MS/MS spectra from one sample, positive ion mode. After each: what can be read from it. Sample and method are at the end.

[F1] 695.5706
# 70-100%
327.228
# 30-70%
695.570 [precursor]
# 10-30%
147.116 [C11H15+]
# 0-10%
55.937; 57.070; 79.054; 81.069 [C6H9+]; 83.085 [C6H11+]; 91.929; 93.069 [C7H9+]; 95.085 [C7H11+]; 97.100; 109.100 [C8H13+]; 117.028; 119.085; 120.966; 121.100 [C9H13+]; 161.132 [C12H17+]; 178.149; 215.180; 257.225; 327.194; 338.940; 369.350 [C27H45+]
Which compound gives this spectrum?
Likely the lipid CE 20:4 (C47H76O2, [M+Na]+). Elutes at 965 s.

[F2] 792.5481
# 70-100%
120.965; 164.007 [C2H8NNaO4P+]
# 10-30%
57.069 [C4H9+]; 71.085 [C5H11+]; 81.070 [C6H9+]; 93.069 [C7H9+]; 629.546 [C41H73O4+ (loss of C2H7NNaO4P)]; 651.529; 749.497
# 0-10%
67.054 [C5H7+]; 79.054 [C6H7+]; 85.101 [C6H13+]; 95.085 [C7H11+]; 97.101 [C7H13+]; 121.101 [C9H13+]; 121.844; 162.955; 439.445
Annotation?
C43H80NNaO8P+; most likely C43H80NO8P as [M+Na]+. No structure assigned. Elutes at 972 s.

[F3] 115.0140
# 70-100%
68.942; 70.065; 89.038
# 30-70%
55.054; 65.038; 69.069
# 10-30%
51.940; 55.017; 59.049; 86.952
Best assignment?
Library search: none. Formula: undetermined. Elutes at 975 s.

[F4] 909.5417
# 70-100%
283.018 [C6H13NaO9P+]
# 10-30%
57.069 [C4H9+]; 95.085 [C7H11+]; 606.553
# 0-10%
55.054 [C4H7+]; 67.054 [C5H7+]; 69.069 [C5H9+]; 71.085 [C5H11+]; 79.054; 81.069 [C6H9+]; 83.085 [C6H11+]; 85.100 [C6H13+]; 91.053; 93.069; 97.100 [C7H13+]; 105.069; 109.100 [C8H13+]; 120.965; 121.101; 188.090; 203.051 [C6H12NaO6+]; 203.178; 220.036; 265.007 [C6H11NaO8P+]; 284.020; 286.990 [C8H9NaO8P+]; 341.304 [C21H41O3+]; 627.533; 649.513
What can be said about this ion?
C47H83NaO13P+; most likely C47H83O13P as [M+Na]+. No structure assigned. Elutes at 966 s.

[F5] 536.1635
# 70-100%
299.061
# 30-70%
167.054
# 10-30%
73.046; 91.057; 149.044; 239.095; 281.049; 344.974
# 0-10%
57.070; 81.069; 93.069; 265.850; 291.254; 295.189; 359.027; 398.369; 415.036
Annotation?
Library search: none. Formula: undetermined. Fragments with one fitting formula: 93.069 C7H9+, 81.069 C6H9+, 57.070 C4H9+. Elutes at 989 s.

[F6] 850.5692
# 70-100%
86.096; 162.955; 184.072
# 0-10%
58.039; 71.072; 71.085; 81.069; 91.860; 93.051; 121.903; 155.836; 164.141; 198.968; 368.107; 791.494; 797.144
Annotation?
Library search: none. Formula: undetermined. Fragments with one fitting formula: 86.096 C5H12N+, 81.069 C6H9+, 71.085 C5H11+. Elutes at 968 s.

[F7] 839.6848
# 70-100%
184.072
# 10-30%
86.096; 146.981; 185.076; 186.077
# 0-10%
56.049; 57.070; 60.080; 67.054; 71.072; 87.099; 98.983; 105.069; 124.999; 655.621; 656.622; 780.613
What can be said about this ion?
Ion formula probably C47H95N2NaO6P+. The selected precursor is its M+2 isotope peak. Elutes at 979 s.

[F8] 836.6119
# 70-100%
184.072 [C5H15NO4P+]
# 10-30%
57.069 [C4H9+]; 67.054 [C5H7+]; 71.085 [C5H11+]; 79.054 [C6H7+]; 81.069 [C6H9+]; 85.100 [C6H13+]; 86.096 [C5H12N+]; 91.053 [C7H7+]; 93.069 [C7H9+]; 95.085 [C7H11+]; 105.069 [C8H9+]; 109.100 [C8H13+]; 119.085 [C9H11+]; 131.085 [C10H11+]; 651.534 [C46H69NO+•]
# 0-10%
55.054 [C4H7+]; 60.080; 69.069 [C5H9+]; 83.085 [C6H11+]; 88.039 [C3H6NO2+]; 97.100 [C7H13+]; 107.085 [C8H11+]; 117.069 [C9H9+]; 121.100; 123.116; 124.999 [C2H6O4P+]; 129.069 [C10H9+]; 133.100 [C10H13+]; 143.084; 145.100 [C11H13+]; 155.009; 157.100; 267.267; 341.305; 652.537
What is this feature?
C48H87NO8P+; most likely C48H86NO8P as [M+H]+. No structure assigned. Likely class: Glycerophospholipids. Elutes at 992 s.

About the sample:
Acquired on: Orbitrap Fusion Lumos
Method: C18 HSS T3, positive mode
Run type: blank
Data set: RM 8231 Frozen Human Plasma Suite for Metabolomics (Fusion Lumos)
